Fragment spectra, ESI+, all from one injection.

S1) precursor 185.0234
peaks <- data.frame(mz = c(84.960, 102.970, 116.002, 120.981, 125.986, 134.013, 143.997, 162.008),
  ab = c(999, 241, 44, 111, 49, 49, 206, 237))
Probably not a sample metabolite as such: calcium adduct ion, CaC5H9N2O3+. Confidence 0.93. It comes off at 3.4 min.

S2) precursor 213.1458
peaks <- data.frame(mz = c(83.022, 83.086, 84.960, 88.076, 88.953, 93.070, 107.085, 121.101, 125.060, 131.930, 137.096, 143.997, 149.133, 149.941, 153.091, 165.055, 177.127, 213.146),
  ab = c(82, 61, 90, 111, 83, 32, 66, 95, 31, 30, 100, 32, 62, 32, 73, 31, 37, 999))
Formula: undetermined. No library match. It comes off at 3.4 min.

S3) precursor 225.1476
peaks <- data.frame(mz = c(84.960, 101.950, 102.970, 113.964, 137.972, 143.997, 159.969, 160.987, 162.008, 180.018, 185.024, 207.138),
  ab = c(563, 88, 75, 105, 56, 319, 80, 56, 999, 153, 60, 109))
Best ion formula, uncertain: C13H21O3+. A better scan would help confirm this. Much of the strong signal is not assigned to this ion. It comes off at 3.4 min.

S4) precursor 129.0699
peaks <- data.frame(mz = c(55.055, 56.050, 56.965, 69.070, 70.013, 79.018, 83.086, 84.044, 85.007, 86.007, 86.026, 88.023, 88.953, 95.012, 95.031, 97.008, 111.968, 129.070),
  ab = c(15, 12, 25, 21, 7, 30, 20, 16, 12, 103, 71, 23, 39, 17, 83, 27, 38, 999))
Best ion formula, uncertain: C10H9+. It comes off at 3.4 min.

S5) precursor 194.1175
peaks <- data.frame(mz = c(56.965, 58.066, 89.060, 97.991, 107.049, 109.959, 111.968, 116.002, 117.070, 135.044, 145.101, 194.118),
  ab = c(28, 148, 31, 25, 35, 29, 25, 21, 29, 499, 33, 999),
  assignment = c(NA, "C3H8N+ (loss of C8H8O2)", NA, NA, "C7H7O+ (loss of C4H9NO)", NA, NA, NA, "C9H9+ (loss of C2H7NO2)", "C8H7O2+ (loss of C3H9N)", NA, "precursor"))
[M]+ of C11H16NO2; best candidate, uncertain: (4-carboxyphenyl)methyl-trimethylazanium, C[N+](C)(C)Cc1ccc(C(=O)O)cc1. Confidence 0.55. It comes off at 3.5 min.
Structure candidates for C11H16NO2 [M]+, most likely first: (4-carboxyphenyl)methyl-trimethylazanium, C[N+](C)(C)Cc1ccc(C(=O)O)cc1: 55% | (3-carboxyphenyl)methyl-trimethylazanium, C[N+](C)(C)Cc1cccc(C(=O)O)c1: 6% | not listed: 39%

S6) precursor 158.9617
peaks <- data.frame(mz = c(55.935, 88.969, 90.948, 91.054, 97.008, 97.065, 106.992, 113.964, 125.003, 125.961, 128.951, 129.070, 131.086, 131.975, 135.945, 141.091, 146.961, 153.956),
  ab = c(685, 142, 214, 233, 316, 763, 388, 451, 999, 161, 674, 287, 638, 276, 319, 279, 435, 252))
Probably not a sample metabolite as such: iron adduct ion, FeC3H5NO3+. Confidence 0.97. It comes off at 3.5 min.

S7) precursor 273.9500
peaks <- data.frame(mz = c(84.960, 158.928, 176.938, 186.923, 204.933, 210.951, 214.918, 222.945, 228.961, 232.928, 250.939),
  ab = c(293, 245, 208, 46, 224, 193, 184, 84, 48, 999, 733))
Likely inorganic or metal-containing ion. Confidence 0.80. It comes off at 3.5 min.

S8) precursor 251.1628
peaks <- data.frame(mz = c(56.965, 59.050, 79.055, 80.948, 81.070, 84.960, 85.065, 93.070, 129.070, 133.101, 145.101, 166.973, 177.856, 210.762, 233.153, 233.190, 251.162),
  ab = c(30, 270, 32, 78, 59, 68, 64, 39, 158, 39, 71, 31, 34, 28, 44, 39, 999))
Precursor loses H2O to 233.153. Tentative formulas, best first: C15H23O3+ (score 0.65, explains 63%). Assuming C15H23O3+: fragments: 233.153 C15H21O2+, 145.101 C11H13+, 133.101 C10H13+, 129.070 C10H9+, 93.070 C7H9+, 85.065 C5H9O+, 81.070 C6H9+, 79.055 C6H7+, 59.050 C3H7O+. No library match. It comes off at 3.5 min.

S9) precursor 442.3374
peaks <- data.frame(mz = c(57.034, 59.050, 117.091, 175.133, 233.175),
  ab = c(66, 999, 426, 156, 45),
  assignment = c("C3H5O+", "C3H7O+", "C6H13O2+", "C9H19O3+", "C12H25O4+"))
Likely PPG (7), CC(O)COC(C)COC(C)COC(C)COC(C)COC(C)COC(C)CO (C21H44O8, [M+NH4]+). Likely class: Organooxygen compounds. Confidence 0.86. It comes off at 3.5 min.
Structure candidates for C21H44O8 [M+NH4]+, most likely first: PPG (7), CC(O)COC(C)COC(C)COC(C)COC(C)COC(C)COC(C)CO: 86% | CC(O)COCC(C)OCC(C)OCC(C)OCC(C)OCC(C)OCC(C)O: 3% | not listed: 11%

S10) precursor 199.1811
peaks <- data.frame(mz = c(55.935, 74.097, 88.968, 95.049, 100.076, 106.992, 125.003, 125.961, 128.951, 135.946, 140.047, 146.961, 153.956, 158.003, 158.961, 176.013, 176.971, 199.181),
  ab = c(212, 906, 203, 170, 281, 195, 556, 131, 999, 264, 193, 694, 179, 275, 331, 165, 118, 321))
Best ion formula, uncertain: C11H23N2O+. The call may need more than this one scan. Much of the strong signal is not assigned to this ion. It comes off at 3.5 min.

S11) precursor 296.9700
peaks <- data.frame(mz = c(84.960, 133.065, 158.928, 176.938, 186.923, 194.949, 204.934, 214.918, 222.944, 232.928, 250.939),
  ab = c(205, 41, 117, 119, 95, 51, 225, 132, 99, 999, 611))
Likely inorganic or metal-containing ion. Confidence 0.80. It comes off at 3.5 min.

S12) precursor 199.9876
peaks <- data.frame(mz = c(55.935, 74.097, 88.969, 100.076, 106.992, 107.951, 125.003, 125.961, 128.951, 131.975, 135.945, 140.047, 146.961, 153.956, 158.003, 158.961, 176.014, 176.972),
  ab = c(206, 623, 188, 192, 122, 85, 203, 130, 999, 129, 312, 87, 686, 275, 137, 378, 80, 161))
Likely inorganic or metal-containing ion. Confidence 0.80. It comes off at 3.6 min.

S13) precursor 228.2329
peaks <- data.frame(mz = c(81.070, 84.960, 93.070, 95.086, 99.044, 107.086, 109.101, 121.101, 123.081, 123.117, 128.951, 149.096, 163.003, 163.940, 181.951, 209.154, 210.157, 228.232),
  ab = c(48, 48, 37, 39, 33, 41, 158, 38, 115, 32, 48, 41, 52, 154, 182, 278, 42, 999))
Best ion formula, uncertain: C14H30NO+. A better scan would help confirm this. It comes off at 3.6 min.

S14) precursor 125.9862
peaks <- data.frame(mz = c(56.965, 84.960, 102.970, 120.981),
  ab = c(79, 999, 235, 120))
Probably not a sample metabolite as such: calcium adduct ion, CaC3H4NO2+. Confidence 0.65. It comes off at 3.6 min.

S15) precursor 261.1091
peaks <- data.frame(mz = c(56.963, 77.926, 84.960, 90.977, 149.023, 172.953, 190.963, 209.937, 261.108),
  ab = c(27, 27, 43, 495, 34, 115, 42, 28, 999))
Likely inorganic or metal-containing ion. Confidence 0.80. It comes off at 3.7 min.

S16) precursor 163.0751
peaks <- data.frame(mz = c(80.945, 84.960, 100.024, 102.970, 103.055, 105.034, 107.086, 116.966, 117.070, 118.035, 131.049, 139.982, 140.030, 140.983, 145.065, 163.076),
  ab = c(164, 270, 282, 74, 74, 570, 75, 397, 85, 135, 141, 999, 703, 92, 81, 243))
Best ion formula, uncertain: C10H11O2+. Much of the strong signal is not assigned to this ion. It comes off at 3.7 min.

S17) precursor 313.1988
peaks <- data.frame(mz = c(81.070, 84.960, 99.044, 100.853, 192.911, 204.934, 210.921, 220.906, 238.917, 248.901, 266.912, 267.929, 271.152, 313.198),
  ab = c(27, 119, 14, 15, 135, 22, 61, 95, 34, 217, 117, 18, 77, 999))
Best ion formula, uncertain: C15H30NaO5+. This ion alone may not settle the call. It comes off at 3.7 min.

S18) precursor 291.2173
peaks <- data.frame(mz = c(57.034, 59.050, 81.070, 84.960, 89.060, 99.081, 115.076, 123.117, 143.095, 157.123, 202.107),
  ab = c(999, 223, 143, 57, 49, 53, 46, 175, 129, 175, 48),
  assignment = c("C3H5O+", "C3H7O+", "C6H9+", NA, "C4H9O2+", "C6H11O+ (loss of C9H20O4)", "C6H11O2+ (loss of C9H20O3)", "C9H15+ (loss of C6H16O5)", NA, "C9H17O2+ (loss of C6H14O3)", NA))
Ion C15H31O5+, likely [M+H]+ of C15H30O5; structure open. Confidence 0.87. It comes off at 3.7 min.
Structure candidates, most likely first: C=CCOCC(C)OCC(C)OCC(C)OCC(C)O as [M+H]+: 34% | 2-[2-[2-(2-prop-2-enoxypropoxy)propoxy]propoxy]propan-1-ol, C=CCOC(C)COC(C)COC(C)COC(C)CO as [M+H]+: 12% | PPG (5), CC(O)COC(C)COC(C)COC(C)COC(C)CO as [M+H-H2O]+: 7% | not listed: 47%

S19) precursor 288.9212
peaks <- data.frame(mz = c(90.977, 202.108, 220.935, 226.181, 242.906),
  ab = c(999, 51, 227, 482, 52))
Likely inorganic or metal-containing ion. A better scan would help confirm this. Confidence 0.77. It comes off at 3.7 min.

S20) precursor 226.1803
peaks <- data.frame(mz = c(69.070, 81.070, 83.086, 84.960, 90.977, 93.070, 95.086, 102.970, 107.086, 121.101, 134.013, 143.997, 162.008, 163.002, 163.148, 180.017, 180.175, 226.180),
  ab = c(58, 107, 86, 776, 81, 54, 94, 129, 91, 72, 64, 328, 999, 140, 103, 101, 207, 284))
Best ion formula, uncertain: C13H24NO2+. Much of the strong signal is not assigned to this ion. It comes off at 3.7 min.

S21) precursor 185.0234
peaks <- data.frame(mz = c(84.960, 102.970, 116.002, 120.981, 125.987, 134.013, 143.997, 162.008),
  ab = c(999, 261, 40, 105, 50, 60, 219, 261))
Probably not a sample metabolite as such: calcium adduct ion, CaC5H9N2O3+. Confidence 0.93. It comes off at 3.7 min.

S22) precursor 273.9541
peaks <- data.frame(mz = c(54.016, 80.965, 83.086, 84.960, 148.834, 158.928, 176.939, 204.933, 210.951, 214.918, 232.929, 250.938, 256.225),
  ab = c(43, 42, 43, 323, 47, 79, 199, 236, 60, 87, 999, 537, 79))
Likely inorganic or metal-containing ion. Confidence 0.80. It comes off at 3.7 min.

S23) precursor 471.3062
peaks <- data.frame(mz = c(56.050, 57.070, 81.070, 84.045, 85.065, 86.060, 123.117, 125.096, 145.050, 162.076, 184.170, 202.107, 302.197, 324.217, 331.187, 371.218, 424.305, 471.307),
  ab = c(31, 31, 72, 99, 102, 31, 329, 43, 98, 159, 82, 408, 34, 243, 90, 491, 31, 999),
  assignment = c("C3H6N+", "C4H9+", "C6H9+", "C4H6NO+", "C5H9O+", "C4H8NO+", "C9H15+", "C8H13O+", "C6H9O4+", "C6H12NO4+", "C11H22NO+", "C9H16NO4+", "C15H28NO5+ (loss of C9H15NO2)", "C18H30NO4+ (loss of C6H13NO3)", "C15H27N2O6+ (loss of C9H16O)", "C18H31N2O6+ (loss of C6H12O)", NA, "precursor"))
Best ion formula, uncertain: C24H43N2O7+. Confidence 0.78. It comes off at 3.7 min.

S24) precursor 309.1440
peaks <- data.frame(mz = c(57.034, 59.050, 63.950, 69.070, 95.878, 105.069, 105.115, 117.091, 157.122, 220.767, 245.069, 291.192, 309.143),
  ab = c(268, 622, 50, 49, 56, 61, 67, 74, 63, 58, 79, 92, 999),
  assignment = c("C3H5O+", "C3H7O+", NA, "C5H9+", NA, NA, NA, "C6H13O2+ (loss of C9H8N2O3)", "C9H17O2+ (loss of C6H4N2O3)", NA, "C13H11NO4+•", NA, "precursor"))
Best ion formula, uncertain: C15H21N2O5+. The call may need more than this one scan. Confidence 0.76. It comes off at 3.7 min.

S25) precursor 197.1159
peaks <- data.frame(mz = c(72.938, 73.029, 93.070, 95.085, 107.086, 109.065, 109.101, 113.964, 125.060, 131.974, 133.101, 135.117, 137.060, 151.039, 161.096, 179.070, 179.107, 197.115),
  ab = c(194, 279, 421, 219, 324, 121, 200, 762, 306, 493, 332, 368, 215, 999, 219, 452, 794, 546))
Precursor loses H2O to 179.107, 2 H2O to 161.096. Fragments with one fitting formula: 135.117 C10H15+, 133.101 C10H13+, 109.101 C8H13+, 107.086 C8H11+, 95.085 C7H11+, 93.070 C7H9+, 73.029 C3H5O2+. Formula: undetermined. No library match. It comes off at 3.8 min.

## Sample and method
Acquired on: Q Exactive
Sample metadata: run type: blank; method: C18 positive ESI, Q Exactive
Dataset: Amerindians UrbanizationGradient
